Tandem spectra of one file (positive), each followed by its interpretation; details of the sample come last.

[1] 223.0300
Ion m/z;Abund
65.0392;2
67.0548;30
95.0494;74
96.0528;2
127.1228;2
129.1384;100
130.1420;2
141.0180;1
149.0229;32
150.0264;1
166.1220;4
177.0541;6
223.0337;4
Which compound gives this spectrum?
No confident match or formula. Retention time: 2.5 min.

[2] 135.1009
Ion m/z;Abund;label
53.0392;2;
55.0549;1;
57.0341;32;C3H5O+ (C3H10O2 lost)
59.0497;5;C3H7O+ (C3H8O2 lost)
61.0289;3;
69.0340;75;C4H5O+ (C2H10O2 lost)
70.0373;2;
71.0133;5;
71.0495;9;C4H7O+ (C2H8O2 lost)
73.0290;10;C3H5O2+ (C3H10O lost)
73.0652;100;C4H9O+ (*CCOCC)
74.0688;2;
79.0545;2;
81.0340;2;
89.0600;22;C4H9O2+ (C2H6O lost)
90.0259;2;
95.0495;2;
99.0441;14;
107.0492;1;
107.0860;3;
117.0545;4;
Best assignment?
Likely 2-(2-Ethoxyethoxy)ethanol, CCOCCOCCO (C6H14O3, [M+H]+). Likely class: Organooxygen compounds. Retention time: 2.5 min.
Possible structures for C6H14O3 [M+H]+ (probability): 2-(2-Ethoxyethoxy)ethanol, CCOCCOCCO (0.76) | something else (0.24)

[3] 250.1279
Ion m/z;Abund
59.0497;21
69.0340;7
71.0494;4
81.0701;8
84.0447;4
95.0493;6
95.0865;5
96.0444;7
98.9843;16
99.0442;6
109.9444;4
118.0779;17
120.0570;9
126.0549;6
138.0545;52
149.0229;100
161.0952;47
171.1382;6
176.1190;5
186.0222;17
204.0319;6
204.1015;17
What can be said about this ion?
Ion C10H20NO6+, likely [M+H]+ of C10H19NO6; structure open. Much of the strong signal is not assigned to this ion. Retention time: 2.5 min.

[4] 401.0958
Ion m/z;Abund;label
98.9843;100;H4O4P+
127.0152;78;C2H8O4P+
201.0516;26;C5H14O6P+
What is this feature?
Best ion formula, uncertain: C10H27O12P2+. Retention time: 2.6 min.
Possible structures for C5H13O6P [2M+H]+ (probability): 2,3-dihydroxypropyl ethyl hydrogen phosphate, CCOP(=O)(O)OCC(O)CO (0.30) | 1,3-dihydroxypropan-2-yl ethyl hydrogen phosphate, CCOP(=O)(O)OC(CO)CO (0.19) | something else (0.51)

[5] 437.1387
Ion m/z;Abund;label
72.0812;24;C4H10N+
89.1077;14;C4H13N2+
156.1016;10;C8H14NO2+
173.1279;35;C8H17N2O2+
182.0809;16;C9H12NO3+
199.1072;59;C9H15N2O3+
210.0756;4;C10H12NO4+
227.1022;8;C10H15N2O4+
228.0856;21;C10H14NO5+
245.1124;78;C10H17N2O5+
246.0948;23;
263.1232;52;C10H19N2O6+
283.1278;32;C13H19N2O5+
309.1068;66;C14H17N2O6+
310.1108;5;
319.0909;100;C15H15N2O6+
320.0934;15;
327.1174;10;C14H19N2O7+
337.1010;22;C12H19NO10+•
355.1115;75;
356.1143;5;
373.1200;16;
Which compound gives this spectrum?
[M+H]+ of C16H24N2O12; best candidate, uncertain: Rhizoferrin, O=C(O)CC(O)(CC(=O)NCCCCNC(=O)CC(O)(CC(=O)O)C(=O)O)C(=O)O. Likely class: Carboxylic acids and derivatives. Retention time: 2.6 min.
Possible structures for C16H24N2O12 [M+H]+ (probability): Rhizoferrin, O=C(O)CC(O)(CC(=O)NCCCCNC(=O)CC(O)(CC(=O)O)C(=O)O)C(=O)O (0.53) | O=C(CC(O)C(C(=O)O)C(=O)O)NCCCCNC(=O)CC(O)C(C(=O)O)C(=O)O (0.10) | something else (0.37)

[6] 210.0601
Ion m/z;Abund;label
59.0498;2;
67.0548;4;
68.9977;4;
83.0135;1;
85.0289;3;
95.0492;6;
95.0859;1;
101.0235;7;C4H5O3+
105.0336;1;
111.0075;20;C5H3O3+ (CH9NO4 lost)
115.1229;5;
129.0179;100;C5H5O4+ (CH7NO3 lost)
130.0217;3;
139.0021;51;
140.0054;1;
147.0283;15;C5H7O5+ (CH5NO2 lost)
149.0596;4;
157.0127;30;C6H5O5+ (2 H2O + NH3 lost)
167.0702;4;
175.0232;9;C6H7O6+ (H2O + NH3 lost)
193.0858;1;
What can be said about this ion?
Likely Citric acid, O=C(O)CC(O)(CC(=O)O)C(=O)O (C6H8O7, [M+NH4]+). Likely class: Carboxylic acids and derivatives. Retention time: 2.6 min.
Possible structures for C6H8O7 [M+NH4]+ (probability): Citric acid, O=C(O)CC(O)(CC(=O)O)C(=O)O (0.82) | something else (0.18)

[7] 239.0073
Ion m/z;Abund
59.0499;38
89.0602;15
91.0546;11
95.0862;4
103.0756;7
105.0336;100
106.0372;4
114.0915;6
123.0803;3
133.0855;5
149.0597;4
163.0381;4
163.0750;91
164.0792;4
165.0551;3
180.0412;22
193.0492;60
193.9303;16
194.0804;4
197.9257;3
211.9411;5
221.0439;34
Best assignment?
Not annotated. Retention time: 2.6 min.

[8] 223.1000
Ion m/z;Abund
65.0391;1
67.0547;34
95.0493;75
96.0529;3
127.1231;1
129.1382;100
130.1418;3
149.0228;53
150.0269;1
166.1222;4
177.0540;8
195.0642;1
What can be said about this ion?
Fragments with one fitting formula: 67.0547 C5H7+. Retention time: 2.6 min.

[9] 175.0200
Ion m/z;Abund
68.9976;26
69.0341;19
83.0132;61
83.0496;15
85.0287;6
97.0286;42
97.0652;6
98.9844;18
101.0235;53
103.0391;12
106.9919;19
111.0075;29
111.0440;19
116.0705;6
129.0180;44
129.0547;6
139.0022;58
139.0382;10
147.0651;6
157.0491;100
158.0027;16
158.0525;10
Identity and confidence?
Fragments with one fitting formula: 103.0391 C4H7O3+. Retention time: 2.6 min.

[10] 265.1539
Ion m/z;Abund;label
55.0547;4;C4H7+
70.0657;3;
72.0813;100;C4H10N+
85.0287;6;C4H5O2+
109.0649;4;C7H9O+
120.0806;84;C8H10N+
122.0714;7;
130.0861;4;C6H12NO2+
144.0475;4;
166.0856;16;C9H12NO2+ (C5H9NO lost)
182.9730;5;
265.1542;6;C14H21N2O3+ (precursor)
Identity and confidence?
[M+H]+ of C14H20N2O3; probably Valylphenylalanine, CC(C)C(N)C(=O)NC(Cc1ccccc1)C(=O)O or a near isomer. Likely class: Carboxylic acids and derivatives. Retention time: 2.6 min.
Possible structures for C14H20N2O3 [M+H]+ (probability): Valylphenylalanine, CC(C)C(N)C(=O)NC(Cc1ccccc1)C(=O)O (0.75) | something else (0.25)

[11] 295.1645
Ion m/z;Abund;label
56.9466;2;
86.0968;31;C5H12N+
98.9842;3;
105.0180;5;C3H5O4+
114.0911;4;
115.0391;18;C5H7O3+
120.0798;3;
129.0181;17;C5H5O4+
136.0752;50;C8H10NO+
137.0787;3;
149.0226;21;C8H5O3+
157.0491;100;C7H9O4+
158.0527;7;
170.9136;15;
171.1372;4;C10H19O2+
188.9238;5;
226.9390;31;
235.1146;6;
What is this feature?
Best ion formula, uncertain: C15H23N2O4+. Retention time: 2.6 min.
Possible structures for C15H22N2O4 [M+H]+ (probability): H-Tyr-Ile-OH, CCC(C)C(NC(=O)C(N)Cc1ccc(O)cc1)C(=O)O (0.10) | H-Tyr-Leu-OH, CC(C)CC(NC(=O)C(N)Cc1ccc(O)cc1)C(=O)O (0.09) | something else (0.81)

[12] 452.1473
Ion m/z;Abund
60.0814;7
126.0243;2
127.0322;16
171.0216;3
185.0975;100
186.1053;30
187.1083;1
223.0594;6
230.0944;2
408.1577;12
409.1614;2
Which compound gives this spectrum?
Losses from the precursor: CO2 to 408.1577. Formula candidates: C20H26N3O7S+ (96% of fragment height). The first would be C20H25N3O7S as [M+H]+. Under C20H26N3O7S+: fragments: 408.1577 C19H26N3O5S+, 223.0594 C11H11O5+, 186.1053 C8H16N3S+, 127.0322 C5H7N2S+, 60.0814 C3H10N+. Retention time: 2.7 min.

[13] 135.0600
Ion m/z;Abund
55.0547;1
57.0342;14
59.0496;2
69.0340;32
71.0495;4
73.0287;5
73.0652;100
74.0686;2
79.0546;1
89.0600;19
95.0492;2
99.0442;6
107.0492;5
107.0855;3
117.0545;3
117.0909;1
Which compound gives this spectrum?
Fragments with one fitting formula: 73.0652 C4H9O+. Retention time: 2.7 min.

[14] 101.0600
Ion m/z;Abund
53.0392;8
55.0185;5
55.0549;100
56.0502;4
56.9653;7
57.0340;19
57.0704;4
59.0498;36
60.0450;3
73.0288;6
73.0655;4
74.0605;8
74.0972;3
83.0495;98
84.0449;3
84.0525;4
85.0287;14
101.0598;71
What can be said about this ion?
Losses from the precursor: H2O to 83.0495, C2H2O to 59.0498, CH2O2 to 55.0549. Fragments with one fitting formula: 85.0287 C4H5O2+, 83.0495 C5H7O+, 73.0288 C3H5O2+, 59.0498 C3H7O+, 57.0340 C3H5O+, 55.0185 C3H3O+. Retention time: 2.7 min.

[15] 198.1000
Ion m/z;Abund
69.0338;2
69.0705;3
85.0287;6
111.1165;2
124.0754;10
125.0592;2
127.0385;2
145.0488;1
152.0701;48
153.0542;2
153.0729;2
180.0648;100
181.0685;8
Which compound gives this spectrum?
Fragments with one fitting formula: 124.0754 C7H10NO+. Retention time: 2.7 min.

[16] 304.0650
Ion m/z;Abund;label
56.0502;2;
69.0704;93;C5H9+
84.0446;16;C4H6NO+
90.0254;3;
98.9846;4;
111.1168;100;
113.0598;4;
130.0491;3;
152.0698;7;C8H10NO2+
156.0271;2;
157.0317;2;
164.0699;26;C9H10NO2+
166.0507;4;
182.0813;4;
194.0437;25;C9H8NO4+
199.1685;3;
200.9835;5;
212.0547;32;C9H10NO5+ (C2H4O4 lost)
222.0390;3;
232.1631;3;
286.0738;18;
287.0774;2;
Best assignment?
Best ion formula, uncertain: C11H14NO9+. Retention time: 2.7 min.

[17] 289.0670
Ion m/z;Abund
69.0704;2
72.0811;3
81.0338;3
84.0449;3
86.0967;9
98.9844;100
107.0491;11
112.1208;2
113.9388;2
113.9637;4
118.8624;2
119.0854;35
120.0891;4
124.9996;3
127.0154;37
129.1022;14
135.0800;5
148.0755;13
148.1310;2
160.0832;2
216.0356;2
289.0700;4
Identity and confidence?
Losses from the precursor: C6H10O5 to 127.0154. Fragments with one fitting formula: 135.0800 C9H11O+, 119.0854 C9H11+, 107.0491 C7H7O+, 86.0967 C5H12N+. Formula candidates: C10H18KO7+ (56% of fragment height); C13H14NaO6+ (56% of fragment height). Retention time: 2.7 min.

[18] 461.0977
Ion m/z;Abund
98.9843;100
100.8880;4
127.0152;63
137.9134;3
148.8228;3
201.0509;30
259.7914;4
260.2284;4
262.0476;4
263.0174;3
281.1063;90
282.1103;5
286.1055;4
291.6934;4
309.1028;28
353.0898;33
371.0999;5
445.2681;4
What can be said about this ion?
Formula candidates: C14H26N2O11PS+ (80% of fragment height). Under C14H26N2O11PS+: assigned ions: 309.1028 C11H22N2O4PS+, 286.1055 C9H21NO7P+, 281.1063 C11H21O6S+, 262.0476 C9H13NO6P+, 201.0509 C7H9N2O5+, 127.0152 C2H8O4P+, 98.9843 H4O4P+. Retention time: 2.7 min.

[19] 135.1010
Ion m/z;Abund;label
53.0392;2;
57.0342;19;C3H5O+ (C3H10O2 lost)
59.0497;5;C3H7O+ (C3H8O2 lost)
61.0290;2;
69.0340;48;C4H5O+ (C2H10O2 lost)
71.0133;4;
71.0497;4;C4H7O+ (C2H8O2 lost)
73.0289;7;C3H5O2+ (C3H10O lost)
73.0653;100;C4H9O+ (*CCOCC)
89.0600;21;C4H9O2+ (C2H6O lost)
99.0441;10;
107.0493;4;
107.0857;2;
117.0547;2;
117.0911;2;
What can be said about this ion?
Likely 2-(2-Ethoxyethoxy)ethanol, CCOCCOCCO (C6H14O3, [M+H]+). Likely class: Organooxygen compounds. Retention time: 2.7 min.
Possible structures for C6H14O3 [M+H]+ (probability): 2-(2-Ethoxyethoxy)ethanol, CCOCCOCCO (0.77) | something else (0.23)

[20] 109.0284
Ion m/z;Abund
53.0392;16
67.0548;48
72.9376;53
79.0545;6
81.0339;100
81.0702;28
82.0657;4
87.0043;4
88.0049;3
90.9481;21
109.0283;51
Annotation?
Composition C6H5O2+; not identified further. Retention time: 2.7 min.

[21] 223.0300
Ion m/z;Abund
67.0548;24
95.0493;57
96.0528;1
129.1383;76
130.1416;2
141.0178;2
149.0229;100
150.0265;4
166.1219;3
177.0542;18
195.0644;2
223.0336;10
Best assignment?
No confident match or formula. Retention time: 2.7 min.

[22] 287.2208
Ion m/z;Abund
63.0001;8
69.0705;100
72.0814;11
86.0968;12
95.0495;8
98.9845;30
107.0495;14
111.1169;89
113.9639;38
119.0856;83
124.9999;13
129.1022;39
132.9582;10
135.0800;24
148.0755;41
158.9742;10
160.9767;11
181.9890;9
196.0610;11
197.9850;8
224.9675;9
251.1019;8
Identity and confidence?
Fragments with one fitting formula: 111.1169 C8H15+, 86.0968 C5H12N+, 69.0705 C5H9+. Retention time: 2.7 min.

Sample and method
Organisms in the study include: Bacteria, Fungi
Instrument: Q Exactive Plus
Material: building material coupon swab
Setting: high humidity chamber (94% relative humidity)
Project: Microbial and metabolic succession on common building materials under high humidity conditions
